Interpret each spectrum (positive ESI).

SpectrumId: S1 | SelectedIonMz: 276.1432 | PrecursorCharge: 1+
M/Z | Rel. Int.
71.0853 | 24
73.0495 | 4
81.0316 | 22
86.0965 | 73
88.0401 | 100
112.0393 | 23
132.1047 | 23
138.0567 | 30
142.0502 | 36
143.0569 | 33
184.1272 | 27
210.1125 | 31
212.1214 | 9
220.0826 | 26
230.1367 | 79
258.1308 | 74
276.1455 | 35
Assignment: C12H22NO6+; most likely C12H21NO6 as [M+H]+. No structure assigned. Class: Carboxylic acids and derivatives. RT 23.0 min.
Annotated peaks: 71.0853 C5H11+; 86.0965 C5H12N+ loss of C7H10O6; 88.0401 C3H6NO2+ loss of C9H16O4; 112.0393 C5H6NO2+ loss of C7H16O4; 142.0502 C6H8NO3+ loss of C6H14O3; 210.1125 C11H16NO3+ loss of CH6O3; 220.0826 C8H14NO6+ loss of C4H8; 276.1455 C12H22NO6+ (precursor)
Ranked candidates for C12H23NO7 [M+H-H2O]+: CC(C)CC(NCC(=O)C(O)C(O)C(O)CO)C(=O)O, p=0.19; CC(C)CC(NC(C=O)C(O)C(O)C(O)CO)C(=O)O, p=0.09; not listed, p=0.72

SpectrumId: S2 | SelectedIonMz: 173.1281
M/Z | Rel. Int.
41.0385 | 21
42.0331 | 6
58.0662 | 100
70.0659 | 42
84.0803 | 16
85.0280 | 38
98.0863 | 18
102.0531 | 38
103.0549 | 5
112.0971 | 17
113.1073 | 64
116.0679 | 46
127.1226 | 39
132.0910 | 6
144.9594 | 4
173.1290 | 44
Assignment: Composition C8H17N2O2+; not identified further. This scan alone may not settle the call. RT 23.9 min.
Annotated peaks: 41.0385 C3H5+ loss of C5H12N2O2; 42.0331 C2H4N+ loss of C6H13NO2; 70.0659 C4H8N+ loss of C4H9NO2; 84.0803 C5H10N+ loss of C3H7NO2; 85.0280 C4H5O2+ loss of C4H12N2; 113.1073 C6H13N2+ loss of C2H4O2; 127.1226 C7H15N2+ loss of CH2O2; 173.1290 C8H17N2O2+ (precursor)

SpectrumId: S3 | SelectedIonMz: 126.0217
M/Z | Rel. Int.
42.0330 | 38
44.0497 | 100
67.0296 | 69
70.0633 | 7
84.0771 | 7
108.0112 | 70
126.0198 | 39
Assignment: [M+H]+ of C2H7NO3S; probably Taurine, NCCS(=O)(=O)O or a near isomer. RT 22.6 min.
Annotated peaks: 42.0330 C2H4N+ loss of H4O3S; 44.0497 C2H6N+ loss of H2O3S; 108.0112 C2H6NO2S+ loss of H2O
Ranked candidates for C2H7NO3S [M+H]+: Taurine, NCCS(=O)(=O)O, p=0.39; not listed, p=0.61

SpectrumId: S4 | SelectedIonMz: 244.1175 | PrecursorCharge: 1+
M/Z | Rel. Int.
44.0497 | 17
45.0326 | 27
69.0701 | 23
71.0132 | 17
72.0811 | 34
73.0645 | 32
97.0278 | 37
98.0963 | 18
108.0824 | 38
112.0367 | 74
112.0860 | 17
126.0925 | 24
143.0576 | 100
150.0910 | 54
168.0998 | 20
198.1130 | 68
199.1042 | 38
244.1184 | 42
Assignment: C11H18NO5+; most likely C11H17NO5 as [M+H]+. No structure assigned. RT 27.3 min.
Annotated peaks: 44.0497 C2H6N+; 45.0326 C2H5O+ loss of C9H13NO4; 69.0701 C5H9+ loss of C6H9NO5; 71.0132 C3H3O2+ loss of C8H15NO3; 72.0811 C4H10N+ loss of C7H8O5; 73.0645 C4H9O+ loss of C7H9NO4; 97.0278 C5H5O2+ loss of C6H13NO3; 98.0963 C6H12N+ loss of C5H6O5; 150.0910 C9H12NO+ loss of C2H6O4; 198.1130 C10H16NO3+ loss of CH2O2; 244.1184 C11H18NO5+ (precursor)

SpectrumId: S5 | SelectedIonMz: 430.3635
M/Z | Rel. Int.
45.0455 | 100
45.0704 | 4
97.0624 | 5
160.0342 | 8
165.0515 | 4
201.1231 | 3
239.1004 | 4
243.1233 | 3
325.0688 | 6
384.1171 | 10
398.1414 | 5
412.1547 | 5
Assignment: Tentative formulas, best first: C23H48N3O4+, score 0.22. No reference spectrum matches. RT 21.5 min.

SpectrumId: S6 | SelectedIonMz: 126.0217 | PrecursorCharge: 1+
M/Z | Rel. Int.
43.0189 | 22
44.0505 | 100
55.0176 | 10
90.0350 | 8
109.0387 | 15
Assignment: Best structure, with high confidence: Taurine, NCCS(=O)(=O)O (C2H7NO3S, [M+H]+). Class: Organic sulfonic acids and derivatives. This scan alone may not settle the call. RT 23.9 min.
Annotated peaks: 44.0505 C2H6N+ loss of H2O3S
Ranked candidates for C2H7NO3S [M+H]+: Taurine, NCCS(=O)(=O)O, p=0.90; not listed, p=0.10

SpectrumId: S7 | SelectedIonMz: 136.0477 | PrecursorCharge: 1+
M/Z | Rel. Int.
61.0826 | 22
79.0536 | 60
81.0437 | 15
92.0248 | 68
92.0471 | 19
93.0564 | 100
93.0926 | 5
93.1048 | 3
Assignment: Best ion formula, uncertain: C4H7N3NaO+. Some main peaks are unassigned, so the spectrum may be mixed. RT 26.5 min.

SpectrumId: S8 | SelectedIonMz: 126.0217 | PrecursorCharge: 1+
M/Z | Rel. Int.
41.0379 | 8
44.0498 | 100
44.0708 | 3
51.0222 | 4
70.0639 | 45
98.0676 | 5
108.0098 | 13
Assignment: [M+H]+ of C2H7NO3S; best candidate, uncertain: Taurine, NCCS(=O)(=O)O. RT 21.2 min.
Annotated peaks: 44.0498 C2H6N+ loss of H2O3S
Ranked candidates for C2H7NO3S [M+H]+: Taurine, NCCS(=O)(=O)O, p=0.61; not listed, p=0.39

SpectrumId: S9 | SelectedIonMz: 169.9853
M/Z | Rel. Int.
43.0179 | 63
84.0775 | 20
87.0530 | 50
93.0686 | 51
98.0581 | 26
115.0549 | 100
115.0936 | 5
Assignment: Formula: undetermined. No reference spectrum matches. RT 22.8 min.

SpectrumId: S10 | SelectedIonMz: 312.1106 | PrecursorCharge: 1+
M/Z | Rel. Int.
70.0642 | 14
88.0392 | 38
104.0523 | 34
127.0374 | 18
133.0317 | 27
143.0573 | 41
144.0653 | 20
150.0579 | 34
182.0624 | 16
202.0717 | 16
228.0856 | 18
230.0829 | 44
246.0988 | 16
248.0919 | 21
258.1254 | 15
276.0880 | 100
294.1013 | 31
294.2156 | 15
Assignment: C11H22NO7S+; most likely C11H21NO7S as [M+H]+. No structure assigned. Class: Carboxylic acids and derivatives. RT 27.5 min.
Annotated peaks: 70.0642 C4H8N+; 88.0392 C3H6NO2+; 104.0523 C4H10NS+; 133.0317 C5H9O2S+ loss of C6H13NO5; 144.0653 C6H10NO3+ loss of C5H12O4S; 150.0579 C5H12NO2S+ loss of C6H10O5; 182.0624 C9H12NOS+ loss of C2H10O6; 202.0717 C8H12NO5+ loss of C3H10O2S; 228.0856 C10H14NO5+ loss of CH8O2S; 230.0829 C10H16NO3S+ loss of CH6O4; 276.0880 C11H18NO5S+ loss of 2 H2O; 294.1013 C11H20NO6S+ loss of H2O

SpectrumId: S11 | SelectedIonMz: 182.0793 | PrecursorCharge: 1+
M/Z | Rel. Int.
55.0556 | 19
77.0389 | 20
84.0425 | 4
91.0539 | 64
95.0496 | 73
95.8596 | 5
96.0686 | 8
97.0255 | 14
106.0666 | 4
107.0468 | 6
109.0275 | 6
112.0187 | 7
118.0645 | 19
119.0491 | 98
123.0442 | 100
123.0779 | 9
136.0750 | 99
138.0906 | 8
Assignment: [M+H]+ of C9H11NO3, probably Tyrosine, NC(Cc1ccc(O)cc1)C(=O)O. Class: Carboxylic acids and derivatives. RT 25.5 min.
Annotated peaks: 77.0389 C6H5+ phenyl; 91.0539 C7H7+ benzyl/tropylium; 95.0496 C6H7O+ from *c1ccc(O)cc1; 109.0275 C6H5O2+ loss of C3H7NO; 118.0645 C8H8N+ loss of CH2O2 + H2O; 119.0491 C8H7O+ loss of CH5NO2; 123.0442 C7H7O2+ loss of C2H5NO; 136.0750 C8H10NO+ tyrosine immonium; 138.0906 C8H12NO+ loss of CO2
Ranked candidates for C9H11NO3 [M+H]+: Tyrosine, NC(Cc1ccc(O)cc1)C(=O)O, p=0.87; not listed, p=0.13

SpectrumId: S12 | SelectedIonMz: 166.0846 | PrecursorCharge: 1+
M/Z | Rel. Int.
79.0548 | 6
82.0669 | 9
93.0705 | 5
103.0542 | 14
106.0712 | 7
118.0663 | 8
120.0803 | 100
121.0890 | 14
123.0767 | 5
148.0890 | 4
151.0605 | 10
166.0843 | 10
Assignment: Precursor loses CH2O2 to 120.0803. Fragments with one fitting formula: 120.0803 C8H10N+, 103.0542 C8H7+. Often a marker: 120.0803 (phenylalanine immonium); isomers are possible. Formula: undetermined. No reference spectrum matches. RT 19.6 min.

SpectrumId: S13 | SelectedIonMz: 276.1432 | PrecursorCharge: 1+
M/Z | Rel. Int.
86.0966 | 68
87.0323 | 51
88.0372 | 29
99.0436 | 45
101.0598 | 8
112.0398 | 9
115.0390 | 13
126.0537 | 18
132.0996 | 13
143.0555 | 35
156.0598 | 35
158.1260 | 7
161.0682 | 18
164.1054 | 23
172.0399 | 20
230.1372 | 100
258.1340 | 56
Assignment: Best ion formula, uncertain: C12H22NO6+. Class: Carboxylic acids and derivatives. RT 21.5 min.
Annotated peaks: 86.0966 C5H12N+ loss of C7H10O6; 99.0436 C5H7O2+ loss of C7H15NO4; 101.0598 C5H9O2+ loss of C7H13NO4; 112.0398 C5H6NO2+ loss of C7H16O4; 115.0390 C5H7O3+ loss of C7H15NO3; 230.1372 C11H20NO4+ loss of CH2O2; 258.1340 C12H20NO5+ loss of H2O

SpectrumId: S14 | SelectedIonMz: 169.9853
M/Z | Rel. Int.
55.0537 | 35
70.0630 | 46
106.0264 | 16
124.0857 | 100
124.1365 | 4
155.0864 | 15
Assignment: Formula: undetermined. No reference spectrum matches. RT 22.2 min.

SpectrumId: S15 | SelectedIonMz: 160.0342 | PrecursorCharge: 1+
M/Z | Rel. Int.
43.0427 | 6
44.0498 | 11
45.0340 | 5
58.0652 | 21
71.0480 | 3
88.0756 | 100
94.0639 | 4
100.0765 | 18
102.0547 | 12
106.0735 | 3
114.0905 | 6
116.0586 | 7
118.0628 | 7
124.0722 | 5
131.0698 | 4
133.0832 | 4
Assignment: Formula: undetermined. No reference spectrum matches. RT 19.4 min.

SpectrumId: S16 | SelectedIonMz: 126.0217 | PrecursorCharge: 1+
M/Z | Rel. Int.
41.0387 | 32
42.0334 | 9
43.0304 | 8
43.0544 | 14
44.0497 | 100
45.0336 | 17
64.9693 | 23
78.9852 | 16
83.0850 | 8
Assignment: [M+H]+ of C2H7NO3S; a weak lead is Taurine, NCCS(=O)(=O)O or something close to it. RT 22.0 min.
Annotated peaks: 42.0334 C2H4N+ loss of H4O3S; 44.0497 C2H6N+ loss of H2O3S; 45.0336 C2H5O+ loss of H3NO2S; 64.9693 HO2S+ loss of C2H7NO; 78.9852 CH3O2S+ loss of CH5NO
Ranked candidates for C2H7NO3S [M+H]+: Taurine, NCCS(=O)(=O)O, p=0.47; not listed, p=0.53

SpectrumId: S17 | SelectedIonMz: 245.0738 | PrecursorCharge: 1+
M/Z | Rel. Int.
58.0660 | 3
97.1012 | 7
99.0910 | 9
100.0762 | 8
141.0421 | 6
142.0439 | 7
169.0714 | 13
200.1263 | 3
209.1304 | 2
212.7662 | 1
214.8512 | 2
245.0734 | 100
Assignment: Fragments with one fitting formula: 58.0660 C3H8N+. Tentative formulas, best first: C7H14N2NaO6+, score 0.15. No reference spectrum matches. RT 20.2 min.

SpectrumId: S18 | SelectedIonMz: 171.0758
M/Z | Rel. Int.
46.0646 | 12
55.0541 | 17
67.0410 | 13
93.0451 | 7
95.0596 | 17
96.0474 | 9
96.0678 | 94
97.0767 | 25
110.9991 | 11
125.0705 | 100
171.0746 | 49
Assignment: [M+H]+ of C7H10N2O3; best candidate, uncertain: 1-methyl-5-imidazolelactic acid, Cn1cncc1CC(O)C(=O)O. Class: Azoles. RT 26.2 min.
Annotated peaks: 46.0646 C2H8N+ loss of C5H3NO3; 55.0541 C4H7+ loss of C3H4N2O3; 93.0451 C5H5N2+ loss of C2H6O3; 95.0596 C5H7N2+ loss of C2H4O3; 97.0767 C5H9N2+ loss of C2H2O3; 125.0705 C6H9N2O+ loss of CH2O2; 171.0746 C7H11N2O3+ (precursor)
Ranked candidates for C7H10N2O3 [M+H]+: 1-methyl-5-imidazolelactic acid, Cn1cncc1CC(O)C(=O)O, p=0.54; 2-hydroxy-3-(1-methylimidazol-4-yl)propanoic acid, Cn1cnc(CC(O)C(=O)O)c1, p=0.07; not listed, p=0.39

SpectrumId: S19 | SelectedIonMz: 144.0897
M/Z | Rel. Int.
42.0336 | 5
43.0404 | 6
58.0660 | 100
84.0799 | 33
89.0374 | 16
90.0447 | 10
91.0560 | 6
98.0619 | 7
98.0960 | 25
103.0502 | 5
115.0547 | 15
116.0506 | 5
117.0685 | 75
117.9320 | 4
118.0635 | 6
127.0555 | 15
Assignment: Fragments with one fitting formula: 98.0960 C6H12N+, 84.0799 C5H10N+. Often a marker: 84.0799 (lysine or pipecolate immonium); isomers are possible. Formula: undetermined. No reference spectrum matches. RT 18.8 min.

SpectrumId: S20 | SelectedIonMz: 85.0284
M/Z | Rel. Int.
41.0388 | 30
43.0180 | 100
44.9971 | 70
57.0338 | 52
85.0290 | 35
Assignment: Composition C4H5O2+; not identified further. This scan alone may not settle the call. RT 22.1 min.
Annotated peaks: 41.0388 C3H5+ loss of CO2; 43.0180 C2H3O+ loss of C2H2O; 44.9971 CHO2+ loss of C3H4; 57.0338 C3H5O+ loss of CO; 85.0290 C4H5O2+ (precursor)

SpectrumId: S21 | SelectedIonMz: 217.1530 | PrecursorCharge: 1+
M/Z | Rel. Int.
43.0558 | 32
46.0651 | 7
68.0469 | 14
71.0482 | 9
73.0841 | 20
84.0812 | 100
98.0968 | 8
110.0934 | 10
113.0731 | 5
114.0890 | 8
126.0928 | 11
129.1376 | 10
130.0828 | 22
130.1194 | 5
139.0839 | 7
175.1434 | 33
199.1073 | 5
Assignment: Best ion formula, uncertain: C10H21N2O3+. Class: Carboxylic acids and derivatives. RT 26.1 min.
Annotated peaks: 46.0651 C2H8N+ loss of C8H13NO3; 71.0482 C4H7O+ loss of C6H14N2O2; 84.0812 C5H10N+ loss of C5H11NO3; 98.0968 C6H12N+ loss of C4H9NO3; 129.1376 C7H17N2+ loss of C3H4O3; 175.1434 C8H19N2O2+ loss of C2H2O

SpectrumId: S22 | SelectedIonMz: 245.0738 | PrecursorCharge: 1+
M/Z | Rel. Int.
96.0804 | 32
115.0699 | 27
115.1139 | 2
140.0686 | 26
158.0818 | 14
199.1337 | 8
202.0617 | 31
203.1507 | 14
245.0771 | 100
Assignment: Formula: undetermined. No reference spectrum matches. RT 18.3 min.

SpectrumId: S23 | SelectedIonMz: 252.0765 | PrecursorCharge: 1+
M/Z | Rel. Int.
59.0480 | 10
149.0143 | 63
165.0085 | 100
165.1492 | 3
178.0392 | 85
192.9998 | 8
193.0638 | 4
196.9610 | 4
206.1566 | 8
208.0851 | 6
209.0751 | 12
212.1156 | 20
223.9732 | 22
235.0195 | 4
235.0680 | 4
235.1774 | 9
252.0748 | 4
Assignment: [M+Na]+ of C9H15N3O2S, probably Ergothioneine, C[N+](C)(C)C(Cc1cnc([S-])[nH]1)C(=O)O. Class: Carboxylic acids and derivatives. Another ion of the same compound would help confirm this. RT 26.1 min.
Annotated peaks: 149.0143 C5H6N2NaS+ loss of C4H9NO2; 165.0085 C5H6N2NaOS+ loss of C4H9NO; 252.0748 C9H15N3NaO2S+ (precursor)

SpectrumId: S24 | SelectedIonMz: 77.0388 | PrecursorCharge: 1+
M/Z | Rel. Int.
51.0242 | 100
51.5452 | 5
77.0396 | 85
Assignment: Best ion formula, uncertain: C6H5+. Possibly formed in the source. RT 18.2 min.

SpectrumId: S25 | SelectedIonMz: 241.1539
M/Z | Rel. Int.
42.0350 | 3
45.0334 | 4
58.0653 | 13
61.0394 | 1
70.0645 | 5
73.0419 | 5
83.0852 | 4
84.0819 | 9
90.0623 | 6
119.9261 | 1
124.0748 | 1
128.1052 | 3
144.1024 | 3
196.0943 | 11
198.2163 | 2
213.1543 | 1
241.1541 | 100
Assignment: Best ion formula, uncertain: C12H21N2O3+. The call may need more than this one scan. RT 20.6 min.

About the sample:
Sample origin: Homo sapiens
Mass spectrometer: 6545 Q-TOF LC/MS
Study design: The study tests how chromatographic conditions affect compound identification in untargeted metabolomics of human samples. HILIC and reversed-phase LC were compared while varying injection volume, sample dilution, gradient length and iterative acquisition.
Dose: 20 uL injection
Dataset: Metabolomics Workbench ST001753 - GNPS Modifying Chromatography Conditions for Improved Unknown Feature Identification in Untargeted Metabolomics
